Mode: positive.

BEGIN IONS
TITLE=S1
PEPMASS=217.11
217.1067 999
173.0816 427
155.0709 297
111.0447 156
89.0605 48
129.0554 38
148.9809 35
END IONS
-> No annotation. It comes off at 145 s.

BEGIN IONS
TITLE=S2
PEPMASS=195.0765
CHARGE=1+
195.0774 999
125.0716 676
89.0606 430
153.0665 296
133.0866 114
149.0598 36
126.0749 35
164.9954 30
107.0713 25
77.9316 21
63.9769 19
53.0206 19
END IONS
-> Small ions: 153.0665 C7H9N2O2+, 125.0716 C6H9N2O+, 89.0606 C4H9O2+. Commonly read as 89.0606 (polyethylene glycol unit), though other structures fit. It comes off at 175 s.

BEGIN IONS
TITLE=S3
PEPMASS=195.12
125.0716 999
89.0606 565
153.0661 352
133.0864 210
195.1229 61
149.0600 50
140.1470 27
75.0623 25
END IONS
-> Not annotated. It comes off at 176 s.

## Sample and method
Species: Mesorhizobium_sp
MS platform: Q Exactive
Preparation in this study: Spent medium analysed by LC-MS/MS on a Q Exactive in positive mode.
This injection: strain: URHA0056; method: Q Exactive, positive mode, LC-MS/MS; treatment: bacterial isolate incubation in plant exudates; material: spent medium
Project: Avena isolates exudates uptake
